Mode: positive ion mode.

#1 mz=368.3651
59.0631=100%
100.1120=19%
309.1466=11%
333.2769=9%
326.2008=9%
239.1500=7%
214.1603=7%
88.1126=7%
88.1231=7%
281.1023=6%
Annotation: By mass alone: 100.1120 C6H14N+, 88.1126 C5H14N+. Retention time: 3.6 min.

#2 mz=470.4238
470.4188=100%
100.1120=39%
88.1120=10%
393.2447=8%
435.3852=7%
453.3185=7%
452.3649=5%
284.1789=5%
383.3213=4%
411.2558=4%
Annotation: Best ion formula, uncertain: C28H56NO4+. A better scan would help confirm this. (p = 0.82). Retention time: 3.9 min.
Peak formulas, by exact mass: 88.1120: C5H14N+; 100.1120: C6H14N+; 435.3852: C28H51O3+ (loss of H2O + NH3); 470.4188: C28H56NO4+ (precursor)
Structure candidates for C28H55NO4 [M+H]+, most likely first: 0.04 CCCCCCCCCCCCCCCCCOC(=O)C(CC(C)C)N(C)C(=O)OCCC; 0.03 CCCCCCCCCCCCCCCCCCOC(=O)C(CC(C)C)N(C)C(=O)OCC; 0.03 CCCCCCCCCCCCCCCCOC(=O)C(CC(C)C)N(C)C(=O)OCC(C)C; 0.90 something else

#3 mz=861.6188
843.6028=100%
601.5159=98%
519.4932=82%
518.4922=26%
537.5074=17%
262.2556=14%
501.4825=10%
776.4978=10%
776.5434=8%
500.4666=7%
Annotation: A weak lead: Hex2Cer 34:2;O2, C46H85NO13, [M+H]+. What was isolated is the M+1 isotope of that ion. (p = 0.56). Retention time: 5.3 min.

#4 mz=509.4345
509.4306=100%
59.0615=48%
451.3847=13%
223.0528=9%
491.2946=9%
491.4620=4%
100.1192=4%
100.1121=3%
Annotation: By mass alone: 100.1121 C6H14N+, 59.0615 C2H7N2+. Retention time: 5.5 min.

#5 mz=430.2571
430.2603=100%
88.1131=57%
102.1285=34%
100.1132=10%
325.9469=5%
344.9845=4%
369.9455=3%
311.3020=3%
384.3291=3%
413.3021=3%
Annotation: By mass alone: 102.1285 C6H16N+, 100.1132 C6H14N+, 88.1131 C5H14N+. Retention time: 13.2 min.

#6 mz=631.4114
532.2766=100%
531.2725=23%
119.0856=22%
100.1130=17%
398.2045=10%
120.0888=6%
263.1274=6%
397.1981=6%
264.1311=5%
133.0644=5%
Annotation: By mass alone: 119.0856 C9H11+, 100.1130 C6H14N+. Retention time: 2.6 min.

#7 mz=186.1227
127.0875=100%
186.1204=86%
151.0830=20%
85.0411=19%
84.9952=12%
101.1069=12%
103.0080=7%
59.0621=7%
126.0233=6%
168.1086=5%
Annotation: By mass alone: 127.0875 C6H11N2O+, 101.1069 C5H13N2+. Formula candidates: C8H16N3O2+, score 0.34. Retention time: 3.8 min.

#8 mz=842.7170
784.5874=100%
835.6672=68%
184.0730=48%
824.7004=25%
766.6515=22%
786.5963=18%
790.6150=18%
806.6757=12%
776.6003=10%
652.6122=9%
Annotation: Best ion formula, uncertain: C49H98N2O6P+. What was isolated is the M+1 isotope of that ion. Retention time: 7.9 min.

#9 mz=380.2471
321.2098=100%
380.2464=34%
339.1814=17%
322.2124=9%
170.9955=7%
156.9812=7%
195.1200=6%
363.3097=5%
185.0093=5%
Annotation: Formula candidates: C18H38NO5S+, score 0.13. Retention time: 2.4 min.

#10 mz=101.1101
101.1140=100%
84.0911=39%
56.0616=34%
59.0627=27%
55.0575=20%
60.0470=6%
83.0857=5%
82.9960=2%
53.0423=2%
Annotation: Precursor loses C3H6 to 59.0627. Retention time: 8.0 min.

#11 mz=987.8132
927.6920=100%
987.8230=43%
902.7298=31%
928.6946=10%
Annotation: Composition C63H107N2O6+; not identified further. Another ion of the same compound would help confirm this. Retention time: 10.1 min.

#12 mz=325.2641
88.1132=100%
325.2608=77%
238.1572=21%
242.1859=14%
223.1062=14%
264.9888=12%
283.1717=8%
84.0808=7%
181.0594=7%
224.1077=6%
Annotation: By mass alone: 88.1132 C5H14N+, 84.0808 C5H10N+. Retention time: 13.5 min.

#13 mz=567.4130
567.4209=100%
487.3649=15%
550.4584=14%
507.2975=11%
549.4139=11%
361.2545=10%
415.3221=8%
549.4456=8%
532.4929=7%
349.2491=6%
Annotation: Unassigned. Retention time: 4.5 min.

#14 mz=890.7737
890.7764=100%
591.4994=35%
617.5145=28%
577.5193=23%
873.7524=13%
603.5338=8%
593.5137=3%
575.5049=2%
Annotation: Best ion formula, uncertain: C55H104NO7+. Retention time: 9.5 min.
Peak formulas, by exact mass: 575.5049: C37H67O4+; 577.5193: C37H69O4+; 591.4994: C37H67O5+; 593.5137: C37H69O5+; 603.5338: C39H71O4+; 617.5145: C39H69O5+; 873.7524: C55H101O7+ (loss of NH3); 890.7764: C55H104NO7+ (precursor)

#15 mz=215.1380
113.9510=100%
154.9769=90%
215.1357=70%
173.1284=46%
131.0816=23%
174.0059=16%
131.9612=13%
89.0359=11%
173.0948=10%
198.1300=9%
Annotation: Precursor loses C2H2O to 173.1284. Retention time: 12.0 min.

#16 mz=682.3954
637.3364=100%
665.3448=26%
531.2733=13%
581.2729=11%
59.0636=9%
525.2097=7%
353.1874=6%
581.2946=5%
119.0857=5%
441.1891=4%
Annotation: Precursor loses C2H7N to 637.3364. By mass alone: 119.0857 C9H11+. Retention time: 3.4 min.

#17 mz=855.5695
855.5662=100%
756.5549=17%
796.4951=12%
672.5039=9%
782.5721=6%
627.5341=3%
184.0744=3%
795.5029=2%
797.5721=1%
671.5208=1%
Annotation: A weak lead: PC 40:7, C48H82NO8P, [M+Na]+. What was isolated is the M+1 isotope of that ion. (p = 0.51). Retention time: 6.0 min.

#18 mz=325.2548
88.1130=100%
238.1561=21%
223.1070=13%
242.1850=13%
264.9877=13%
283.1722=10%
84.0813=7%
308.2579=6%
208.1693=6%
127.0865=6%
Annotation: By mass alone: 88.1130 C5H14N+, 84.0813 C5H10N+. Retention time: 13.0 min.

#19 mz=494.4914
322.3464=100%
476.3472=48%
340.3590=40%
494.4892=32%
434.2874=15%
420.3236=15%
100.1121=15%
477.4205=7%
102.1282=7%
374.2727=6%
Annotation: Best ion formula, uncertain: C32H64NO2+. (p = 0.77). Retention time: 3.8 min.
Peak formulas, by exact mass: 100.1121: C6H14N+; 102.1282: C6H16N+; 322.3464: C22H44N+ (loss of C10H20O2); 340.3590: C22H46NO+ (loss of C10H18O); 494.4892: C32H64NO2+ (precursor)

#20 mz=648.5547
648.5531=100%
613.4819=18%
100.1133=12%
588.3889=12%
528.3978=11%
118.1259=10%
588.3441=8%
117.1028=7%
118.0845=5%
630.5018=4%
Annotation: By mass alone: 117.1028 C5H13N2O+, 100.1133 C6H14N+. Retention time: 2.9 min.

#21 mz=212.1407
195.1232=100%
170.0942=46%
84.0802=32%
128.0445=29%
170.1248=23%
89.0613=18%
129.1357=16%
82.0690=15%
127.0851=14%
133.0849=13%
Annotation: Precursor loses C3H6 to 170.0942. By mass alone: 84.0802 C5H10N+. Possible markers: 84.0802 (lysine or pipecolate immonium). Retention time: 5.0 min.

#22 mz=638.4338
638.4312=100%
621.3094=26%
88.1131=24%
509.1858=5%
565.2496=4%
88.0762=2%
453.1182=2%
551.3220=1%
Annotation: By mass alone: 88.1131 C5H14N+, 88.0762 C4H10NO+. Retention time: 5.6 min.

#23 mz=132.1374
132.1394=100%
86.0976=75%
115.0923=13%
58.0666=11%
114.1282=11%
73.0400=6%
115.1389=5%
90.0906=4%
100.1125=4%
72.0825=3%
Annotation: C7H18NO+; most likely C7H17NO as [M+H]+. No structure assigned. (p = 0.90). Retention time: 3.9 min.
Peak formulas, by exact mass: 86.0976: C5H12N+ (loss of C2H6O); 90.0906: C4H12NO+ (loss of C3H6); 100.1125: C6H14N+ (loss of CH4O); 114.1282: C7H16N+ (loss of H2O); 132.1394: C7H18NO+ (precursor)

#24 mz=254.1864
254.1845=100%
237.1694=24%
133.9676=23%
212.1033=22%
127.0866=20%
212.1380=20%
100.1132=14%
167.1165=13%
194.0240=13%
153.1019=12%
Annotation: By mass alone: 100.1132 C6H14N+. Retention time: 14.3 min.

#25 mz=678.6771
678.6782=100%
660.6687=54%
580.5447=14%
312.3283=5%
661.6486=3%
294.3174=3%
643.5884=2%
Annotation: A weak lead: Cer 44:1;O2, C44H87NO3, [M+H]+. (p = 0.58). Retention time: 9.0 min.
Peak formulas, by exact mass: 294.3174: C20H40N+; 312.3283: C20H42NO+; 660.6687: C44H86NO2+ (loss of H2O); 661.6486: C44H85O3+ (loss of NH3); 678.6782: C44H88NO3+ (precursor)

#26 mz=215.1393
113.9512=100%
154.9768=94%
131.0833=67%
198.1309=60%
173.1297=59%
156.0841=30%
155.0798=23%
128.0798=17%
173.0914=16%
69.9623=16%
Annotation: Precursor loses C2H2O to 173.1297, C3H6 to 173.0914. Retention time: 5.1 min.

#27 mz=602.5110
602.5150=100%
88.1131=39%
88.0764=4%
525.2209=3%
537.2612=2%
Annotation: By mass alone: 88.1131 C5H14N+, 88.0764 C4H10NO+. Formula candidates: C38H68NO4+, score 0.18. Retention time: 12.4 min.

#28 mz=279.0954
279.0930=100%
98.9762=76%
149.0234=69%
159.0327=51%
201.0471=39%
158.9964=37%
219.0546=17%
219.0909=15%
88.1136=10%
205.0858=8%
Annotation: Composition C18H16OP+; not identified further. Much of the strong signal is not assigned to this ion. Retention time: 12.8 min.

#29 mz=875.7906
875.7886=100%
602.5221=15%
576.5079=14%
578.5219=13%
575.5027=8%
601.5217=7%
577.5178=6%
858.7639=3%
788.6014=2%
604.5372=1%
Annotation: Best ion formula, uncertain: C55H104NO6+. What was isolated is the M+1 isotope of that ion. (p = 0.61). Retention time: 13.6 min.

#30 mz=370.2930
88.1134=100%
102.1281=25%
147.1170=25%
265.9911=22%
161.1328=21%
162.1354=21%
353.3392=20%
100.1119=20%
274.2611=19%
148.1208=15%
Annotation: By mass alone: 161.1328 C12H17+, 147.1170 C11H15+, 102.1281 C6H16N+, 100.1119 C6H14N+. Retention time: 11.8 min.

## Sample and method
Organism or sample type: Homo sapiens
Run details: treatment: peak exercise; material: plasma; method: reversed-phase LC-MS, positive mode, QTOF; clinical group: scleroderma with PAH
Dataset: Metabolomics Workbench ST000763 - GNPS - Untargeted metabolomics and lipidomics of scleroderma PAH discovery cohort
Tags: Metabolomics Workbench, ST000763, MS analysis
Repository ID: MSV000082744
